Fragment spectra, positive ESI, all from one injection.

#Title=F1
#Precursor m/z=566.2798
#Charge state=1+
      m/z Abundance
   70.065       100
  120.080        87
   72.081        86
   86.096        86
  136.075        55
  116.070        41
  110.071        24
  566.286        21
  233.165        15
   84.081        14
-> Fragments with one fitting formula: 120.080 C8H10N+, 116.070 C5H10NO2+, 86.096 C5H12N+, 84.081 C5H10N+, 72.081 C4H10N+, 70.065 C4H8N+. Commonly read as 120.080 (phenylalanine immonium), 86.096 (leucine or isoleucine immonium), 70.065 (proline immonium), though other structures fit. Elutes at 1.9 min.

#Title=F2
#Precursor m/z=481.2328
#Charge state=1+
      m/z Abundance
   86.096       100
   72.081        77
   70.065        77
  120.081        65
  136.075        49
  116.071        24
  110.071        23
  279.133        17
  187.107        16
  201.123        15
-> Tentative formulas, best first: C27H33N2O6+ (score 0.49, explains 92%). Fragments with one fitting formula: 120.081 C8H10N+, 116.071 C5H10NO2+, 86.096 C5H12N+, 72.081 C4H10N+, 70.065 C4H8N+. Commonly read as 120.081 (phenylalanine immonium), 86.096 (leucine or isoleucine immonium), 70.065 (proline immonium), though other structures fit. Elutes at 1.9 min.

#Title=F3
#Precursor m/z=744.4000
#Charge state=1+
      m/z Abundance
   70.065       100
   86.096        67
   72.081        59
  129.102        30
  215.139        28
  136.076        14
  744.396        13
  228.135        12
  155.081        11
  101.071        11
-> Fragments with one fitting formula: 101.071 C4H9N2O+, 86.096 C5H12N+, 72.081 C4H10N+, 70.065 C4H8N+. Commonly read as 86.096 (leucine or isoleucine immonium), 70.065 (proline immonium), though other structures fit. Elutes at 2.0 min.

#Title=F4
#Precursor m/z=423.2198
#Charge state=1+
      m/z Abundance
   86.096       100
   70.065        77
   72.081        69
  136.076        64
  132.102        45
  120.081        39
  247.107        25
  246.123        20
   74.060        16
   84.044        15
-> Tentatively Gln-Leu-Tyr, CC(C)CC(NC(=O)C(N)CCC(N)=O)C(=O)NC(Cc1ccc(O)cc1)C(=O)O or a related isomer (C20H30N4O6, [M+H]+). (p = 0.52). Elutes at 2.0 min.
Annotated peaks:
  247.107: C13H15N2O3+
  246.123: C13H16N3O2+
  136.076: C8H10NO+
  132.102: C6H14NO2+
  120.081: C8H10N+
  86.096: C5H12N+
  84.044: C4H6NO+
  74.060: C3H8NO+
  72.081: C4H10N+
  70.065: C4H8N+

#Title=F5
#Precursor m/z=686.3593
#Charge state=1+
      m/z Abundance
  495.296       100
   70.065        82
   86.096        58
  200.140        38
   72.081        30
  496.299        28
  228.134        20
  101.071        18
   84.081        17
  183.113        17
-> Fragments with one fitting formula: 101.071 C4H9N2O+, 86.096 C5H12N+, 84.081 C5H10N+, 72.081 C4H10N+, 70.065 C4H8N+. Commonly read as 86.096 (leucine or isoleucine immonium), 84.081 (lysine or pipecolate immonium), 70.065 (proline immonium), though other structures fit. Elutes at 2.0 min.

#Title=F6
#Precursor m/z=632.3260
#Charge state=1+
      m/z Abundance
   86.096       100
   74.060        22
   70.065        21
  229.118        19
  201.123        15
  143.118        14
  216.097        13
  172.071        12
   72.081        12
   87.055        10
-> Fragments with one fitting formula: 87.055 C3H7N2O+, 86.096 C5H12N+, 74.060 C3H8NO+, 72.081 C4H10N+, 70.065 C4H8N+. Commonly read as 86.096 (leucine or isoleucine immonium), 70.065 (proline immonium), though other structures fit. Elutes at 2.0 min.

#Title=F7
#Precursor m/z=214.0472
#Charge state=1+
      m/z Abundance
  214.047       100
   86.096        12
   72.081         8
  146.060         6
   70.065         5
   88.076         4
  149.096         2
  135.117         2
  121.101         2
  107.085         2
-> Tentative composition C10H9NNaO3+. Elutes at 2.0 min.

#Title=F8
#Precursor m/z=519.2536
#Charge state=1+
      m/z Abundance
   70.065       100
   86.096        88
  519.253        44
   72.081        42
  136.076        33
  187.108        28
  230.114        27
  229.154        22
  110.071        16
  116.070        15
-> Tentative formulas, best first: C23H39N2O11+ (score 0.21, explains 96%). Fragments with one fitting formula: 116.070 C5H10NO2+, 86.096 C5H12N+, 72.081 C4H10N+, 70.065 C4H8N+. Commonly read as 86.096 (leucine or isoleucine immonium), 70.065 (proline immonium), though other structures fit. Elutes at 2.0 min.

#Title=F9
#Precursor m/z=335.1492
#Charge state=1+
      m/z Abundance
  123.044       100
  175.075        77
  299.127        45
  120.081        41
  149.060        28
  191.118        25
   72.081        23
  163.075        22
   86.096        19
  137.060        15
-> Fragments with one fitting formula: 120.081 C8H10N+, 86.096 C5H12N+, 72.081 C4H10N+. Commonly read as 120.081 (phenylalanine immonium), 86.096 (leucine or isoleucine immonium), though other structures fit. Elutes at 2.1 min.

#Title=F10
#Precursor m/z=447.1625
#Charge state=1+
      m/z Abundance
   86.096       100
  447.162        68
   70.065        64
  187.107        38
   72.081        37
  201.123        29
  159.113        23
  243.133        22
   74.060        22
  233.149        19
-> Tentative formulas, best first: C18H27N2O11+ (score 0.11, explains 96%). Fragments with one fitting formula: 86.096 C5H12N+, 74.060 C3H8NO+, 72.081 C4H10N+, 70.065 C4H8N+. Commonly read as 86.096 (leucine or isoleucine immonium), 70.065 (proline immonium), though other structures fit. Elutes at 2.1 min.

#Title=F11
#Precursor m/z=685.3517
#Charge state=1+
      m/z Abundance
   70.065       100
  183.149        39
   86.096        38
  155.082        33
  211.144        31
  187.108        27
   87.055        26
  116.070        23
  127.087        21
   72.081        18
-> Fragments with one fitting formula: 127.087 C6H11N2O+, 116.070 C5H10NO2+, 87.055 C3H7N2O+, 86.096 C5H12N+, 72.081 C4H10N+, 70.065 C4H8N+. Commonly read as 86.096 (leucine or isoleucine immonium), 70.065 (proline immonium), though other structures fit. Elutes at 2.1 min.

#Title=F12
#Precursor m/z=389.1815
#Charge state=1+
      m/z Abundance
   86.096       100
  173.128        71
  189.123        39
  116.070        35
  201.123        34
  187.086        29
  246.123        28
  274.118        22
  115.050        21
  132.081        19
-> Likely NC(CO)C(=O)NC(Cc1c[nH]c2ccccc12)C(=O)N1CCCC1C(=O)O or a close isomer (C19H24N4O5, [M+H]+). (p = 0.73). Elutes at 2.1 min.
Annotated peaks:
  274.118: C14H16N3O3+
  246.123: C13H16N3O2+
  201.123: C9H17N2O3+
  189.123: C8H17N2O3+
  187.086: C11H11N2O+
  173.128: C8H17N2O2+
  132.081: C9H10N+
  116.070: C5H10NO2+
  115.050: C4H7N2O2+
  86.096: C5H12N+
Candidates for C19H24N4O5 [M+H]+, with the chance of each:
  NC(CO)C(=O)NC(Cc1c[nH]c2ccccc12)C(=O)N1CCCC1C(=O)O, p=73%
  not listed, p=27%

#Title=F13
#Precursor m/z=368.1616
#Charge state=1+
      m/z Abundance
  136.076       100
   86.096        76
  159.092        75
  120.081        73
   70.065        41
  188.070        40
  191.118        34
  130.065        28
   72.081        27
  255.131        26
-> Likely Tryptophyltyrosine, NC(Cc1c[nH]c2ccccc12)C(=O)NC(Cc1ccc(O)cc1)C(=O)O or a close isomer (C20H21N3O4, [M+H]+). Class: Carboxylic acids and derivatives. (p = 0.71). Elutes at 2.1 min.
Annotated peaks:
  191.118: C11H15N2O+
  188.070: C11H10NO2+
  159.092: C10H11N2+
  136.076: C8H10NO+
  130.065: C9H8N+
  120.081: C8H10N+
  86.096: C5H12N+
  72.081: C4H10N+
  70.065: C4H8N+
Candidates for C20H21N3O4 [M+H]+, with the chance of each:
  Tryptophyltyrosine, NC(Cc1c[nH]c2ccccc12)C(=O)NC(Cc1ccc(O)cc1)C(=O)O, p=71%
  not listed, p=29%

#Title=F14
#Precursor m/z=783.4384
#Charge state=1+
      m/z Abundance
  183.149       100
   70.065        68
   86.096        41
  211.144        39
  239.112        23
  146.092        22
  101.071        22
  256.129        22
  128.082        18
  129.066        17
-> Likely formula C34H58N10O11 ([M+H]+, ion C34H59N10O11+). (p = 0.87). Elutes at 2.1 min.
Annotated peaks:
  211.144: C11H19N2O2+
  183.149: C10H19N2O+
  146.092: C5H12N3O2+
  129.066: C5H9N2O2+
  128.082: C5H10N3O+
  101.071: C4H9N2O+
  86.096: C5H12N+
  70.065: C4H8N+

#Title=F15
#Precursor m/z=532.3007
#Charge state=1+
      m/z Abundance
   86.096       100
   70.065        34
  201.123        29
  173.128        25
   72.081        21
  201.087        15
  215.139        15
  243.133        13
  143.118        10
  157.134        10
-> Tentative formulas, best first: C28H42N3O7+ (score 0.15, explains 100%). Fragments with one fitting formula: 157.134 C8H17N2O+, 86.096 C5H12N+, 72.081 C4H10N+, 70.065 C4H8N+. Commonly read as 86.096 (leucine or isoleucine immonium), 70.065 (proline immonium), though other structures fit. Elutes at 2.1 min.

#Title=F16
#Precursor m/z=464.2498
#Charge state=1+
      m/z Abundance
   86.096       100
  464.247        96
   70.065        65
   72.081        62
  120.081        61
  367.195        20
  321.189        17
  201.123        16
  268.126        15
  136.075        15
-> Tentative composition C20H35N5NaO6+. This ion alone may not settle the call. (p = 0.65). Elutes at 2.1 min.
Annotated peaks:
  464.247: precursor
  321.189: C14H26N4NaO3+
  201.123: C9H17N2O3+
  136.075: C8H10NO+
  120.081: C8H10N+
  86.096: C5H12N+
  72.081: C4H10N+
  70.065: C4H8N+

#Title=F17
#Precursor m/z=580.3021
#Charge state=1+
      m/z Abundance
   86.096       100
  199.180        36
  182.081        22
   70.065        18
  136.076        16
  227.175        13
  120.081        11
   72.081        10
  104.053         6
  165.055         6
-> Fragments with one fitting formula: 120.081 C8H10N+, 86.096 C5H12N+, 72.081 C4H10N+, 70.065 C4H8N+. Commonly read as 86.096 (leucine or isoleucine immonium), 70.065 (proline immonium), though other structures fit. Elutes at 2.1 min.

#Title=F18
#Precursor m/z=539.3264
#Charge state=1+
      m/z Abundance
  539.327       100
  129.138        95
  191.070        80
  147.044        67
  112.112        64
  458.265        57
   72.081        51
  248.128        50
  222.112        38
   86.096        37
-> Fragments with one fitting formula: 129.138 C7H17N2+, 112.112 C7H14N+, 86.096 C5H12N+, 72.081 C4H10N+. Commonly read as 86.096 (leucine or isoleucine immonium), though other structures fit. Elutes at 2.2 min.

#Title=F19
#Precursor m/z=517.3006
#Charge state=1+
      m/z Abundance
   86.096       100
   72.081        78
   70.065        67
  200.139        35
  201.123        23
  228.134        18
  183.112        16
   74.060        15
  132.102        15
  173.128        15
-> Fragments with one fitting formula: 86.096 C5H12N+, 74.060 C3H8NO+, 72.081 C4H10N+, 70.065 C4H8N+. Commonly read as 86.096 (leucine or isoleucine immonium), 70.065 (proline immonium), though other structures fit. Elutes at 2.2 min.

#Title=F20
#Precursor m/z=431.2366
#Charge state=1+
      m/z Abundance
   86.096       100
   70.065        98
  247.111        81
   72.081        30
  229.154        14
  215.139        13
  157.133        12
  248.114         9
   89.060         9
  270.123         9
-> Fragments with one fitting formula: 89.060 C4H9O2+, 86.096 C5H12N+, 72.081 C4H10N+, 70.065 C4H8N+. Commonly read as 86.096 (leucine or isoleucine immonium), 70.065 (proline immonium), though other structures fit. Elutes at 2.2 min.

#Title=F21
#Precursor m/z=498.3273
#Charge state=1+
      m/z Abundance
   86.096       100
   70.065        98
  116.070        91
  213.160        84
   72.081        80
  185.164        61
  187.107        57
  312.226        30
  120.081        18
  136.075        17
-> Likely formula C24H43N5O6 ([M+H]+, ion C24H44N5O6+). Class: Polypeptides. (p = 0.86). Elutes at 2.2 min.
Annotated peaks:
  312.226: C16H30N3O3+
  213.160: C11H21N2O2+
  187.107: C8H15N2O3+
  185.164: C10H21N2O+
  136.075: C8H10NO+
  120.081: C8H10N+
  116.070: C5H10NO2+
  86.096: C5H12N+
  72.081: C4H10N+
  70.065: C4H8N+

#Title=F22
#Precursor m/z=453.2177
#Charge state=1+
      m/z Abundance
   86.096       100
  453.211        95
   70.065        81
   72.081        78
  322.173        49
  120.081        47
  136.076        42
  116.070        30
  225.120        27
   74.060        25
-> Fragments with one fitting formula: 120.081 C8H10N+, 116.070 C5H10NO2+, 86.096 C5H12N+, 74.060 C3H8NO+, 72.081 C4H10N+, 70.065 C4H8N+. Commonly read as 120.081 (phenylalanine immonium), 86.096 (leucine or isoleucine immonium), 70.065 (proline immonium), though other structures fit. Elutes at 2.2 min.

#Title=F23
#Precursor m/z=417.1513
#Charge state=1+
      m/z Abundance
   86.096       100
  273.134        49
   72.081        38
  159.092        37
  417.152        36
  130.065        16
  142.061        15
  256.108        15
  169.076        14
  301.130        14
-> Tentative formulas, best first: C18H21N6O6+ (score 0.18, explains 97%). Fragments with one fitting formula: 159.092 C10H11N2+, 130.065 C9H8N+, 86.096 C5H12N+, 72.081 C4H10N+. Commonly read as 159.092 (tryptophan immonium), 130.065 (indole methylene), 86.096 (leucine or isoleucine immonium), though other structures fit. Elutes at 2.2 min.

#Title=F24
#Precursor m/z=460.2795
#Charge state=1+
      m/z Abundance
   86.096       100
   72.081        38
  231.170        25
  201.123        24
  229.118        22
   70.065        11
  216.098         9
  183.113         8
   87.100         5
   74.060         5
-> Tentative formulas, best first: C25H38N3O5+ (score 0.25, explains 90%). Fragments with one fitting formula: 86.096 C5H12N+, 72.081 C4H10N+, 70.065 C4H8N+. Commonly read as 86.096 (leucine or isoleucine immonium), though other structures fit. Elutes at 2.2 min.

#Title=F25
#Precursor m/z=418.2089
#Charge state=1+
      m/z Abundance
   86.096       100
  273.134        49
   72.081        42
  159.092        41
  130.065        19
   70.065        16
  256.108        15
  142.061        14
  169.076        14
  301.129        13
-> Likely CC(C)C(NC(=O)C(Cc1c[nH]c2ccccc12)NC(=O)C(N)CC(N)=O)C(=O)O or a close isomer (C20H27N5O5, [M+H]+). (p = 0.72). Elutes at 2.2 min.
Annotated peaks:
  301.129: C15H17N4O3+
  273.134: C14H17N4O2+
  256.108: C14H14N3O2+
  169.076: C11H9N2+
  159.092: C10H11N2+
  142.061: C5H8N3O2+
  130.065: C9H8N+
  86.096: C5H12N+
  72.081: C4H10N+
  70.065: C4H8N+
Candidates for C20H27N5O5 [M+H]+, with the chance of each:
  CC(C)C(NC(=O)C(Cc1c[nH]c2ccccc12)NC(=O)C(N)CC(N)=O)C(=O)O, p=72%
  not listed, p=28%

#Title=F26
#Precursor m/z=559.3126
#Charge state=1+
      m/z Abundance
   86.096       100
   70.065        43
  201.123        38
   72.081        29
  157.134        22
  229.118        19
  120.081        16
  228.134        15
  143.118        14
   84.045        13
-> Fragments with one fitting formula: 157.134 C8H17N2O+, 120.081 C8H10N+, 86.096 C5H12N+, 84.045 C4H6NO+, 72.081 C4H10N+, 70.065 C4H8N+. Commonly read as 120.081 (phenylalanine immonium), 86.096 (leucine or isoleucine immonium), 70.065 (proline immonium), though other structures fit. Elutes at 2.2 min.

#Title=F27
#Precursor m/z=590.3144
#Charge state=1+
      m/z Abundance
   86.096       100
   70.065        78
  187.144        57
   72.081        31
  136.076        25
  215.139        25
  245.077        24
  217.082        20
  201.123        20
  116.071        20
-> Tentative composition C27H45N5NaO8+. This ion alone may not settle the call. (p = 0.55). Elutes at 2.2 min.
Annotated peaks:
  245.077: C9H13N2O6+
  201.123: C9H17N2O3+
  187.144: C9H19N2O2+
  136.076: C8H10NO+
  116.071: C5H10NO2+
  86.096: C5H12N+
  72.081: C4H10N+
  70.065: C4H8N+

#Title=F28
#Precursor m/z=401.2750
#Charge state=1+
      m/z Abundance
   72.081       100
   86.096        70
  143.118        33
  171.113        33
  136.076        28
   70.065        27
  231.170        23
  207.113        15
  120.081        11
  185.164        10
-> Tentatively CCC(C)C(NC(=O)C(NC(=O)C(C)NC(=O)C(N)C(C)C)C(C)C)C(=O)O or a related isomer (C19H36N4O5, [M+H]+). (p = 0.51). Elutes at 2.2 min.
Annotated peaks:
  231.170: C11H23N2O3+
  207.113: C11H15N2O2+
  185.164: C10H21N2O+
  171.113: C8H15N2O2+
  143.118: C7H15N2O+
  136.076: C8H10NO+
  120.081: C8H10N+
  86.096: C5H12N+
  72.081: C4H10N+
  70.065: C4H8N+

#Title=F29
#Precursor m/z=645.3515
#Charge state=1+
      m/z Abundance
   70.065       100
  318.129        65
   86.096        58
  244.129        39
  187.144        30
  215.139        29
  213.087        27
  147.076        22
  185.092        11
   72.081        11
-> Fragments with one fitting formula: 147.076 C5H11N2O3+, 86.096 C5H12N+, 72.081 C4H10N+, 70.065 C4H8N+. Commonly read as 86.096 (leucine or isoleucine immonium), 70.065 (proline immonium), though other structures fit. Elutes at 2.2 min.

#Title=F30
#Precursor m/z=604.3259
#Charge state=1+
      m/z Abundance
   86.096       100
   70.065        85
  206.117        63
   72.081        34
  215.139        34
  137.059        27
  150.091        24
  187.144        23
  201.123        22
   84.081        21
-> Fragments with one fitting formula: 86.096 C5H12N+, 84.081 C5H10N+, 72.081 C4H10N+, 70.065 C4H8N+. Commonly read as 86.096 (leucine or isoleucine immonium), 84.081 (lysine or pipecolate immonium), 70.065 (proline immonium), though other structures fit. Elutes at 2.2 min.

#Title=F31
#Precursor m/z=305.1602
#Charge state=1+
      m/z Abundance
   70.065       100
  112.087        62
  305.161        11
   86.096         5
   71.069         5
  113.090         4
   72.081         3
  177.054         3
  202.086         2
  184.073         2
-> Tentative composition C15H21N4O3+. (p = 0.54). Elutes at 2.3 min.
Annotated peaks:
  305.161: precursor
  112.087: C5H10N3+
  86.096: C5H12N+
  70.065: C4H8N+
Candidates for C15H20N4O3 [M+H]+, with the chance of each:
  COc1cc(C=CC(=O)NC2CCCN2C(=N)N)ccc1O (in silico), p=13%
  not listed, p=87%

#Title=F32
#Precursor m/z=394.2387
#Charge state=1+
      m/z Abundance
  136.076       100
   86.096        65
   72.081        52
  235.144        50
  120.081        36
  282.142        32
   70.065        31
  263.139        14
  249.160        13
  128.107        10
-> Fragments with one fitting formula: 120.081 C8H10N+, 86.096 C5H12N+, 72.081 C4H10N+, 70.065 C4H8N+. Commonly read as 120.081 (phenylalanine immonium), 86.096 (leucine or isoleucine immonium), 70.065 (proline immonium), though other structures fit. Elutes at 2.3 min.

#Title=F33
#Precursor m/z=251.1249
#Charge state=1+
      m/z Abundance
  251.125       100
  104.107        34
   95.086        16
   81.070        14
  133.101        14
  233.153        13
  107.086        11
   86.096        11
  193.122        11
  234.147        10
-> Fragments with one fitting formula: 107.086 C8H11+, 104.107 C5H14NO+, 95.086 C7H11+, 86.096 C5H12N+, 81.070 C6H9+. Commonly read as 104.107 (choline), 86.096 (leucine or isoleucine immonium), though other structures fit. Elutes at 2.3 min.

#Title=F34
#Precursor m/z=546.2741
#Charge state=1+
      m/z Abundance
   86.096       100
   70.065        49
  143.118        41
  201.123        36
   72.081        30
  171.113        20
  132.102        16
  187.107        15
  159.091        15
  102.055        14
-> Likely formula C23H39N5O10 ([M+H]+, ion C23H40N5O10+). (p = 0.76). Elutes at 2.3 min.
Annotated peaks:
  201.123: C9H17N2O3+
  187.107: C8H15N2O3+
  171.113: C8H15N2O2+
  159.091: C10H11N2+
  143.118: C7H15N2O+
  132.102: C6H14NO2+
  102.055: C4H8NO2+
  86.096: C5H12N+
  72.081: C4H10N+
  70.065: C4H8N+

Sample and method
Organism or sample type: Mus musculus
Instrument: Q Exactive
Study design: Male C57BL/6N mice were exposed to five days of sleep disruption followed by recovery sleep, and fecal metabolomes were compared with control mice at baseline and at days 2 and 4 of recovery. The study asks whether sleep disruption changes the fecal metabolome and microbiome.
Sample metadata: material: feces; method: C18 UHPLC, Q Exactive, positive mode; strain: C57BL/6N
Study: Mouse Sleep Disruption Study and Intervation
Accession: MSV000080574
